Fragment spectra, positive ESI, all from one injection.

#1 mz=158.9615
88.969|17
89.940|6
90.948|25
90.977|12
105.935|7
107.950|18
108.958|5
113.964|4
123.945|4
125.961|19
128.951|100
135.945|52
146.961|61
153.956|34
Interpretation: Likely inorganic or metal-containing ion. RT = 0.5 min

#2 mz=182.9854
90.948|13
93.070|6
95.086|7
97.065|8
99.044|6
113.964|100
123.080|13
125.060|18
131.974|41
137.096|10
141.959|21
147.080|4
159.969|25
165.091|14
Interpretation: Reads as iron adduct ion (FeC5H7N2O2+). RT = 0.5 min

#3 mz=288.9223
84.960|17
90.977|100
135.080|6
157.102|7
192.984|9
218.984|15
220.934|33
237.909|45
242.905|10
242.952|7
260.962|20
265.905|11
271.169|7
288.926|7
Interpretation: Likely inorganic or metal-containing ion. RT = 0.5 min

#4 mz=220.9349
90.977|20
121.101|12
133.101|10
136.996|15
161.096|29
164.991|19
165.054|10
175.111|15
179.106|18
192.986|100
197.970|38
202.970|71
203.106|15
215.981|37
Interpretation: Likely inorganic or metal-containing ion. A better scan would help confirm this. RT = 0.6 min

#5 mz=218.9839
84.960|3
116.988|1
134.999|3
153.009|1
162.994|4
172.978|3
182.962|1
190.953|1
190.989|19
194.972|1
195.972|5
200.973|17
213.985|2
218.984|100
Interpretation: Likely inorganic or metal-containing ion. RT = 0.6 min

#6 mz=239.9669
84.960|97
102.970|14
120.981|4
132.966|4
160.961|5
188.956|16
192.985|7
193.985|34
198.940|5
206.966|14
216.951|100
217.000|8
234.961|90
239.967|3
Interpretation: Likely inorganic or metal-containing ion. RT = 0.6 min

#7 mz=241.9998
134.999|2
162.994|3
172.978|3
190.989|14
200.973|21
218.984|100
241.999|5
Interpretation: Likely inorganic or metal-containing ion. RT = 0.6 min

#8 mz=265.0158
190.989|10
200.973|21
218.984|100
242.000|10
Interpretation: Likely metal adduct ion. RT = 0.6 min

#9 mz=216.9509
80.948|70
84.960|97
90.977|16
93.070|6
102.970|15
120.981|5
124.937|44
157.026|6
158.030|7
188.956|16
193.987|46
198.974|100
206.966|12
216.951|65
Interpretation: Likely inorganic or metal-containing ion. RT = 0.6 min

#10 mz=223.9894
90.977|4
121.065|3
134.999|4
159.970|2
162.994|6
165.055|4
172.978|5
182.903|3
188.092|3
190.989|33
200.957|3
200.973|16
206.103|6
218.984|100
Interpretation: Likely inorganic or metal-containing ion. RT = 0.6 min

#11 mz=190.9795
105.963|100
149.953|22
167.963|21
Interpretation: Likely inorganic or metal-containing ion. RT = 0.6 min

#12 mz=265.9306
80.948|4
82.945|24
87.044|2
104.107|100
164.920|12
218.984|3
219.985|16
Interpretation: Likely inorganic or metal-containing ion. A better scan would help confirm this. RT = 0.6 min

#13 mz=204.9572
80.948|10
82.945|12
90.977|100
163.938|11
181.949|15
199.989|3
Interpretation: Likely inorganic or metal-containing ion. RT = 0.6 min

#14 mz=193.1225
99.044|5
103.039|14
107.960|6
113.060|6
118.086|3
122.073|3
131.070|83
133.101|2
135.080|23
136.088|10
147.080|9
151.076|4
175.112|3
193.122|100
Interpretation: The ion is C12H17O2+. RT = 0.7 min

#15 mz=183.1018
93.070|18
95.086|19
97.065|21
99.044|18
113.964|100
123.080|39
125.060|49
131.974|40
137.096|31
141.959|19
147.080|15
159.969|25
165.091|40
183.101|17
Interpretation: Ion C10H15O3+, likely [M+H]+ of C10H14O3; structure open. RT = 0.8 min.
Peaks:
m/z 183.101 precursor
m/z 165.091 C10H13O2+ loss of H2O
m/z 147.080 C10H11O+ loss of 2 H2O
m/z 137.096 C9H13O+ loss of CH2O2
m/z 125.060 C7H9O2+ loss of C3H6O
m/z 99.044 C5H7O2+ loss of C5H8O
m/z 97.065 C6H9O+ loss of C4H6O2
m/z 95.086 C7H11+ loss of C3H4O3
m/z 93.070 C7H9+ loss of C3H6O3

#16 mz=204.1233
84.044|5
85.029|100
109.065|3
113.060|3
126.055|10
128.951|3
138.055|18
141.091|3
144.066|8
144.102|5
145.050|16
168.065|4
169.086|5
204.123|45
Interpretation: Tentatively Acetylcarnitine, CC(=O)OC(CC(=O)O)C[N+](C)(C)C or a related isomer (C9H18NO4, [M]+). RT = 0.8 min.
Possible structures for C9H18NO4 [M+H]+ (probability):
Acetylcarnitine, CC(=O)OC(CC(=O)O)C[N+](C)(C)C, p=0.30
not listed, p=0.70
Peaks:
m/z 204.123 precursor
m/z 169.086 C9H13O3+ loss of H2O + NH3
m/z 145.050 C6H9O4+ loss of C3H9N
m/z 144.102 C7H14NO2+ loss of C2H4O2
m/z 144.066 C6H10NO3+ loss of C3H8O
m/z 138.055 C7H8NO2+ loss of C2H10O2
m/z 126.055 C6H8NO2+ loss of C3H10O2
m/z 85.029 C4H5O2+
m/z 84.044 C4H6NO+

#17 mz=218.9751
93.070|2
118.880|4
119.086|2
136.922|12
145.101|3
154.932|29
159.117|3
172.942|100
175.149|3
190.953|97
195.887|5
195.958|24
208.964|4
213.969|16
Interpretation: Likely inorganic or metal-containing ion. RT = 0.8 min

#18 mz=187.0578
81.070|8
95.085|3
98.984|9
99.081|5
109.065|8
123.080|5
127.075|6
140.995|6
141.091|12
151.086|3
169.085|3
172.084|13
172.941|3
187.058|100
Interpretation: Ion formula probably C6H12NaO5+. RT = 0.9 min

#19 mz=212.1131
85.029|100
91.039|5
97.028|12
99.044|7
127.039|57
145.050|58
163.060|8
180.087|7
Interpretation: Tentatively Methyl beta-galactoside, COC1OC(CO)C(O)C(O)C1O or a related isomer (C7H14O6, [M+NH4]+). RT = 0.9 min.
Possible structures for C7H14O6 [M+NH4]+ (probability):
Methyl beta-galactoside, COC1OC(CO)C(O)C(O)C1O, p=0.51
1-(5-hydroxy-4-methoxy-1,3-dioxan-2-yl)ethane-1,2-diol, COC1OC(C(O)CO)OCC1O, p=0.11
not listed, p=0.38
Peaks:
m/z 180.087 C6H14NO5+ loss of CH4O
m/z 163.060 C6H11O5+ loss of CH7NO
m/z 145.050 C6H9O4+ loss of CH9NO2
m/z 127.039 C6H7O3+ loss of CH11NO3
m/z 99.044 C5H7O2+
m/z 97.028 C5H5O2+
m/z 91.039 C3H7O3+
m/z 85.029 C4H5O2+

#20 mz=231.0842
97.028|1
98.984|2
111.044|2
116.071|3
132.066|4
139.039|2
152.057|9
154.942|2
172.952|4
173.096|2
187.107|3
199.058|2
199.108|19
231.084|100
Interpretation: Ion formula probably C8H16NaO6+. This spectrum alone may not be enough to confirm it. RT = 0.9 min

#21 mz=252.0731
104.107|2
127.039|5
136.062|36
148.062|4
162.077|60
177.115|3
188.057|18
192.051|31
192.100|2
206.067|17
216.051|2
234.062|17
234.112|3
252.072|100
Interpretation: [M+H]+ of C9H9N5O4, probably 2-(9H-purin-6-ylamino)butanedioic acid, O=C(O)CC(Nc1ncnc2[nH]cnc12)C(=O)O. Likely class: Carboxylic acids and derivatives. RT = 1.0 min.
Possible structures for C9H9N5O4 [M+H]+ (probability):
2-(9H-purin-6-ylamino)butanedioic acid, O=C(O)CC(Nc1ncnc2[nH]cnc12)C(=O)O, p=0.72
not listed, p=0.28
Peaks:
m/z 252.072 precursor
m/z 234.062 C9H8N5O3+ loss of H2O
m/z 206.067 C8H8N5O2+ loss of CH2O2
m/z 192.051 C7H6N5O2+ loss of C2H4O2
m/z 188.057 C8H6N5O+ loss of CH2O2 + H2O
m/z 162.077 C7H8N5+ loss of C2H2O4
m/z 148.062 C6H6N5+
m/z 136.062 C5H6N5+ protonated adenine
m/z 127.039 C6H7O3+

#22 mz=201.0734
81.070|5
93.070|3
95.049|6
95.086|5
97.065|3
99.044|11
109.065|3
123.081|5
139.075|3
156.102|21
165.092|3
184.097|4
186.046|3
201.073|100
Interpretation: Ion formula probably C7H14NaO5+. A better scan would help confirm this. RT = 1.0 min

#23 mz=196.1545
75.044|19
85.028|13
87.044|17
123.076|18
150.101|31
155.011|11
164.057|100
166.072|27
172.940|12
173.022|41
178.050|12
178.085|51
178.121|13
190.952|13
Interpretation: Ion formula probably C8H22NO4+. This spectrum alone may not be enough to confirm it. RT = 1.0 min

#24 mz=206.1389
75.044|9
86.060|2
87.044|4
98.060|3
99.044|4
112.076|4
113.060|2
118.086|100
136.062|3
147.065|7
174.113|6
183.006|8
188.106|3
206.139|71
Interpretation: Ion C9H20NO4+, likely [M+H]+ of C9H19NO4; structure open. RT = 1.1 min.
Peaks:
m/z 206.139 precursor
m/z 174.113 C8H16NO3+ loss of CH4O
m/z 147.065 C6H11O4+ loss of C3H9N
m/z 118.086 C5H12NO2+ loss of C4H8O2
m/z 99.044 C5H7O2+
m/z 87.044 C4H7O2+
m/z 75.044 C3H7O2+

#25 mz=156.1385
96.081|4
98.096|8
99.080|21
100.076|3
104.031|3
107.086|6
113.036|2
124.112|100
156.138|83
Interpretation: Ion C9H18NO+, likely [M+H]+ of C9H17NO; structure open. RT = 1.1 min.
Peaks:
m/z 156.138 precursor
m/z 124.112 C8H14N+ loss of CH4O
m/z 107.086 C8H11+ loss of CH7NO
m/z 99.080 C6H11O+ loss of C3H7N
m/z 98.096 C6H12N+ loss of C3H6O
m/z 96.081 C6H10N+ loss of C3H8O

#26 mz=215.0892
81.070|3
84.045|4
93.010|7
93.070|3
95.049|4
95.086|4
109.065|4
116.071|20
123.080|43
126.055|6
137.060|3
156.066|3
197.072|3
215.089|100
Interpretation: Ion formula probably C8H16NaO5+. A better scan would help confirm this. RT = 1.1 min.
Peaks:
m/z 215.089 precursor
m/z 137.060 C8H9O2+ loss of H7NaO3
m/z 109.065 C7H9O+
m/z 95.086 C7H11+
m/z 95.049 C6H7O+
m/z 93.070 C7H9+
m/z 81.070 C6H9+

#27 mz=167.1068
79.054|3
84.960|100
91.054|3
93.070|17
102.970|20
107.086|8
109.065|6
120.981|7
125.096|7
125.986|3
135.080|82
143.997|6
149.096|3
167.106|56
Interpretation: The ion is C10H15O2+. RT = 1.1 min

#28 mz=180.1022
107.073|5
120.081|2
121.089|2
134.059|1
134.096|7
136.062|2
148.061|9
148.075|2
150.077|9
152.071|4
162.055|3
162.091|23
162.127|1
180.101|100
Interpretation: Ion C10H14NO2+, likely [M+H]+ of C10H13NO2; structure open. RT = 1.2 min.
Possible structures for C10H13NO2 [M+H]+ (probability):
fusaric acid, CCCCc1ccc(C(=O)O)nc1, p=0.09
3-(5-ethyl-2-pyridinyl)propanoic acid, CCc1ccc(CCC(=O)O)nc1, p=0.04
not listed, p=0.87
Peaks:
m/z 180.101 precursor
m/z 162.091 C10H12NO+ loss of H2O
m/z 152.071 C8H10NO2+ loss of C2H4
m/z 148.075 C9H10NO+ loss of CH4O
m/z 134.096 C9H12N+ loss of CH2O2
m/z 120.081 C8H10N+ loss of C2H4O2
m/z 107.073 C7H9N+•

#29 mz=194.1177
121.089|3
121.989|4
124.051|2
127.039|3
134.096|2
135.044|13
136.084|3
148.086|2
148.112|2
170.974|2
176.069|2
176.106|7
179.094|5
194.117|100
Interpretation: Ion C11H16NO2+, likely [M+H]+ of C11H15NO2; structure open. RT = 1.2 min.
Peaks:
m/z 194.117 precursor
m/z 179.094 C10H13NO2+•
m/z 176.106 C11H14NO+ loss of H2O
m/z 148.112 C10H14N+ loss of CH2O2
m/z 135.044 C8H7O2+ loss of C3H9N
m/z 134.096 C9H12N+ loss of C2H4O2

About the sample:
Source given for the study: environmental samples
MS platform: Q Exactive
Preparation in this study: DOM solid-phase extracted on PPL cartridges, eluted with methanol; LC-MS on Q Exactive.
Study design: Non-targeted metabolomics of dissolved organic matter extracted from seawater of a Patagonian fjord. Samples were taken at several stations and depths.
Sample: extract: PPL solid-phase extraction, methanol; setting: water depth 2 m; material: seawater dissolved organic matter (PPL extract)
Project: DOM - Patagonia Fjord
Accession: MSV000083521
